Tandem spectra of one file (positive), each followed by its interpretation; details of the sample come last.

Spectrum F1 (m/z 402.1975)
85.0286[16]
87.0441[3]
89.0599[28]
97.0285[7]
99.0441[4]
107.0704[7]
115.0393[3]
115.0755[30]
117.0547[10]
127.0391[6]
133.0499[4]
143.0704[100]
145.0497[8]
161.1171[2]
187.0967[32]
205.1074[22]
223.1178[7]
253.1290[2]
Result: Likely formula C15H28O11 ([M+NH4]+, ion C15H32NO11+). Estimated probability 0.81. Elutes at 0.6 min.
Peak formulas, by exact mass: m/z 85.0286 C4H5O2+ | m/z 89.0599 C4H9O2+ | m/z 97.0285 C5H5O2+ | m/z 99.0441 C5H7O2+ | m/z 107.0704 C4H11O3+ | m/z 115.0755 C6H11O2+ | m/z 117.0547 C5H9O3+ | m/z 127.0391 C6H7O3+ | m/z 143.0704 C7H11O3+ | m/z 145.0497 C6H9O4+ | m/z 187.0967 C9H15O4+ | m/z 205.1074 C9H17O5+ | m/z 223.1178 C9H19O6+

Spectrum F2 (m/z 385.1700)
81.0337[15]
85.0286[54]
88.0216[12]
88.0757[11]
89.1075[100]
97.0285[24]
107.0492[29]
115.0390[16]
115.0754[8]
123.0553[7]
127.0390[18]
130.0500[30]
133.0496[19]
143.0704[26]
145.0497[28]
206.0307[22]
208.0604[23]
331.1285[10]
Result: Tentative composition C15H29O11+. A better scan would help confirm this. Estimated probability 0.69. Elutes at 0.6 min.
Peak formulas, by exact mass: m/z 81.0337 C5H5O+ | m/z 85.0286 C4H5O2+ | m/z 97.0285 C5H5O2+ | m/z 107.0492 C7H7O+ | m/z 115.0390 C5H7O3+ | m/z 115.0754 C6H11O2+ | m/z 127.0390 C6H7O3+ | m/z 133.0496 C5H9O4+ | m/z 143.0704 C7H11O3+ | m/z 145.0497 C6H9O4+

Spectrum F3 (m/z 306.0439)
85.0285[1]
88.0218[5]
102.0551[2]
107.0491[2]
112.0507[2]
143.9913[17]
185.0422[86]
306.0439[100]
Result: Likely CN(C)C(=S)SC1OC(CO)C(O)C(O)C1O (C9H17NO5S2, [M+Na]+). Estimated probability 0.75. Elutes at 0.7 min.
Possible structures for C9H17NO5S2 [M+Na]+ (probability): CN(C)C(=S)SC1OC(CO)C(O)C(O)C1O: 75% | other: 25%
Peak formulas, by exact mass: m/z 88.0218 C3H6NS+ | m/z 143.9913 C3H7NNaS2+ | m/z 306.0439 precursor

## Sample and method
Species: Cucumis melo
MS platform: Q Exactive
Material: root, middle section
Treatment: uninoculated control
Time: 5 days
Study: bacterized roots
